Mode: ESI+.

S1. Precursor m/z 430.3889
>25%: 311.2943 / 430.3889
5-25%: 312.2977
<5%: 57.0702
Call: [M]+ of C25H52NO4; a weak lead is bis(2-hydroxyethyl)-methyl-(2-octadecanoyloxyethyl)azanium, CCCCCCCCCCCCCCCCCC(=O)OCC[N+](C)(CCO)CCO or something close to it. (p = 0.62). RT 7.0 min.
Candidates, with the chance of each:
bis(2-hydroxyethyl)-methyl-(2-octadecanoyloxyethyl)azanium, CCCCCCCCCCCCCCCCCC(=O)OCC[N+](C)(CCO)CCO as [M]+ 0.62
2-(2-prop-2-enoxyethoxy)ethyl octadecanoate, C=CCOCCOCCOC(=O)CCCCCCCCCCCCCCCCC as [M+NH4]+ 0.04
2-[2-[2-(methylamino)ethoxy]ethoxy]ethyl octadecanoate, CCCCCCCCCCCCCCCCCC(=O)OCCOCCOCCNC as [M+H]+ 0.03
not listed 0.31

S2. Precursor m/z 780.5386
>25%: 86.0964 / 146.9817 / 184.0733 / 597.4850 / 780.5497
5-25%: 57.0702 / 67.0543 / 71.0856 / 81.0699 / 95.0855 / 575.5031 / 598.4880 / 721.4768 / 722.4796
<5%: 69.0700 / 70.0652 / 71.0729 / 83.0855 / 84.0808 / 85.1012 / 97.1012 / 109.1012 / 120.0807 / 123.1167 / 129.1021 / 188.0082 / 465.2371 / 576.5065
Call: Low-mass fragments fit 95.0855 C7H11+, 86.0964 C5H12N+, 81.0699 C6H9+. No formula scored well. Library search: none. RT 7.1 min.

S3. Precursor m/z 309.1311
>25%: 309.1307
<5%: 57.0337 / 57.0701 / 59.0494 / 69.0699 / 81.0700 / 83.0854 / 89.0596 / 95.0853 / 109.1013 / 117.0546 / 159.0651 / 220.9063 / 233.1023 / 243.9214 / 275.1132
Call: Ion formula probably C12H17N6O4+. This spectrum alone may not be enough to confirm it. (p = 0.60). RT 7.3 min.
Candidates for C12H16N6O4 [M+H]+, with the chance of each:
CNC(=O)C1OC(n2cnc3c(NC)ncnc32)C(O)C1O 0.14
not listed 0.86

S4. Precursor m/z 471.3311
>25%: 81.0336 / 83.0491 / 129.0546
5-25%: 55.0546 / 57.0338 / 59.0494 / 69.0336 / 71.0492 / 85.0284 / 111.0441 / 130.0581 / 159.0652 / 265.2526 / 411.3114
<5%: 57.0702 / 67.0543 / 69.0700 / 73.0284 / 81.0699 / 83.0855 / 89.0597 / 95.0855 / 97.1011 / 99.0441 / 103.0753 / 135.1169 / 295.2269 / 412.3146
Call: Mass differences fit C2H4O2 to 411.3114. Ion formula probably C26H47O7+. This ion alone may not settle the call. (p = 0.87). RT 7.4 min.

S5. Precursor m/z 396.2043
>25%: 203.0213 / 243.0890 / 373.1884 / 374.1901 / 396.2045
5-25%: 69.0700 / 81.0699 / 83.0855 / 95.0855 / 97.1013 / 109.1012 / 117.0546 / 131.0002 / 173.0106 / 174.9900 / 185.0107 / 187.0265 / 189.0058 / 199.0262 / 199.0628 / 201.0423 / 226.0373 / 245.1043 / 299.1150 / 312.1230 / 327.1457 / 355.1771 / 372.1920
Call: Low-mass fragments fit 117.0546 C5H9O3+, 95.0855 C7H11+, 69.0700 C5H9+. No formula scored well. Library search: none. RT 7.5 min.

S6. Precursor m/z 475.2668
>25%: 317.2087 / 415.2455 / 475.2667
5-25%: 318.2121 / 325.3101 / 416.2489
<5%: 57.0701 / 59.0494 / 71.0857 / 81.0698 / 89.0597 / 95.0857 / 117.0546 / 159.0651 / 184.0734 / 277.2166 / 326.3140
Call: Mass differences fit C2H4O2 to 415.2455. Fragments: 415.2455 C23H36NaO5+, 317.2087 C18H30NaO3+, 277.2166 C18H29O2+, 159.0651 C7H11O4+. Ion formula probably C25H40NaO7+. (p = 0.87). RT 7.6 min.

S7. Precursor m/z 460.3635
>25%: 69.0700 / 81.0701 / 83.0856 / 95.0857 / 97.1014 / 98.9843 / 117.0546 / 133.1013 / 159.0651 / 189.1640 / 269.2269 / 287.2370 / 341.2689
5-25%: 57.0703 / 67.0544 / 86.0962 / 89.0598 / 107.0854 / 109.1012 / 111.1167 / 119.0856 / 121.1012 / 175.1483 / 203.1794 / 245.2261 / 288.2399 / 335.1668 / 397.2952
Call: Formula candidates: C25H50NO6+ 0.67. If C25H50NO6+: main product ions: 341.2689 C20H37O4+, 133.1013 C10H13+, 95.0857 C7H11+, 83.0856 C6H11+. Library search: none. RT 7.8 min.

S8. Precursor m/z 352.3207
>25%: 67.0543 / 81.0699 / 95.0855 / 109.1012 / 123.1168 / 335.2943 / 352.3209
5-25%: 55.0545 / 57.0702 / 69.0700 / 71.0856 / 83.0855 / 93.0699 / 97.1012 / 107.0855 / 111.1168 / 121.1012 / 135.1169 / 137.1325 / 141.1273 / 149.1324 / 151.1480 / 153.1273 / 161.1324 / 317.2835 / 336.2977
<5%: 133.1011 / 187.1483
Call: Mass differences fit NH3 to 335.2943, H2O + NH3 to 317.2835. Fragments: 335.2943 C22H39O2+, 95.0855 C7H11+, 81.0699 C6H9+. Tentatively the lipid FA 22:3 (C22H38O2, [M+NH4]+). (p = 0.54). RT 8.0 min.

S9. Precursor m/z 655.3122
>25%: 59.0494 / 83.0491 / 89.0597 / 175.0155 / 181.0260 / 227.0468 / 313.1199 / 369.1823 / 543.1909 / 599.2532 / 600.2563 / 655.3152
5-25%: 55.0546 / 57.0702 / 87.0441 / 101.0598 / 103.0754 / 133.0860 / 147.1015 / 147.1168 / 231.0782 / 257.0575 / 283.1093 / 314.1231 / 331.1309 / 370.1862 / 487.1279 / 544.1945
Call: Ion formula probably C37H43N4O7+. This spectrum alone may not be enough to confirm it. (p = 0.60). RT 8.0 min.

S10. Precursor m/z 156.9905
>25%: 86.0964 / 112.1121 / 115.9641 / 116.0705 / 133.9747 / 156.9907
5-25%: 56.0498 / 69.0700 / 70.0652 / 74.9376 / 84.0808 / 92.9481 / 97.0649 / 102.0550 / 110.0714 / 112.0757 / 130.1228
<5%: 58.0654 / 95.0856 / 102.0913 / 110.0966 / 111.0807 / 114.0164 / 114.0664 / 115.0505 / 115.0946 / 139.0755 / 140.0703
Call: No formula scored well. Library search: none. RT 8.1 min.

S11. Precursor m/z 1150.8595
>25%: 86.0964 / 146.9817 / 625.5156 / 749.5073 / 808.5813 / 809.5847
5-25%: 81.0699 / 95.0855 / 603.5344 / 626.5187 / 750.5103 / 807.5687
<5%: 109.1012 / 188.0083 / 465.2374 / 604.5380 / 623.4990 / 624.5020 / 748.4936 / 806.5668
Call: Low-mass fragments fit 95.0855 C7H11+, 86.0964 C5H12N+, 81.0699 C6H9+. No formula scored well. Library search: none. RT 8.2 min.

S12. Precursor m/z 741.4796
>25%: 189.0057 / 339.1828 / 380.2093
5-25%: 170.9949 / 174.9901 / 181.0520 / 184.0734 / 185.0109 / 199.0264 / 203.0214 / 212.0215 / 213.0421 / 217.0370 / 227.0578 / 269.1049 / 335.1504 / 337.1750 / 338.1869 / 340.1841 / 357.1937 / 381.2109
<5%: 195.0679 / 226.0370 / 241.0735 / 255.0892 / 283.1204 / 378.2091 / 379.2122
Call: Ion formula probably C37H71N2NaO9P+. This ion alone may not settle the call. (p = 0.77). RT 8.2 min.

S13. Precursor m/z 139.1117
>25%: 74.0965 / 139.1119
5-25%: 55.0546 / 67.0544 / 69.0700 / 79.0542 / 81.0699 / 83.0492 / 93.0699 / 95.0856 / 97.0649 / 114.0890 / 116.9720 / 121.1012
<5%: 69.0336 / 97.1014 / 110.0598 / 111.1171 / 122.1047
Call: Mass differences fit H2O to 121.1012, C3H6 to 97.0649, C2H6O to 93.0699, C4H8 to 83.0492. Main product ions: 121.1012 C9H13+, 93.0699 C7H9+, 69.0700 C5H9+. Ion formula C9H15O+; adduct and structure open. RT 8.2 min.

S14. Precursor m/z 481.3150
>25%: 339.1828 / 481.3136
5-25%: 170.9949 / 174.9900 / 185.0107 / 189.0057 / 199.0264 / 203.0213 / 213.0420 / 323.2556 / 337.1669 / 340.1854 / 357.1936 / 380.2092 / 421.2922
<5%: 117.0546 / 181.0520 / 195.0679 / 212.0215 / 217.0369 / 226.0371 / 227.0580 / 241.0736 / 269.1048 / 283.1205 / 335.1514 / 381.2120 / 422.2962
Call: Ion formula probably C25H46NaO7+. This scan alone may not settle the call. Some main peaks are unassigned, so the spectrum may be mixed. RT 8.2 min.

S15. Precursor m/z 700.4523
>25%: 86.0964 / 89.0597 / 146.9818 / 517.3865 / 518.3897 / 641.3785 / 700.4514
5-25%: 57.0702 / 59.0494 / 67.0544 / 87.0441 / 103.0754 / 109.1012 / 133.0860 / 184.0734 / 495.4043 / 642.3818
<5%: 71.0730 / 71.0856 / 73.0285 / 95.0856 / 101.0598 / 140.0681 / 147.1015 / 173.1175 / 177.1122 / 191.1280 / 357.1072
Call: Mass differences fit C3H9N to 641.3785. Probably PC 27:1;O, C35H68NO9P, as [M+Na]+. (p = 0.70). RT 8.2 min.

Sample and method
Organism: Baboon
Acquired on: Q Exactive
Preparation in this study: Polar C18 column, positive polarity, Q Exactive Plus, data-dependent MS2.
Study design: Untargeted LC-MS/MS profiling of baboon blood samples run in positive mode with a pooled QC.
Sample metadata: method: Polar C18, positive polarity, Q Exactive Plus, ddMS2; material: blood
Data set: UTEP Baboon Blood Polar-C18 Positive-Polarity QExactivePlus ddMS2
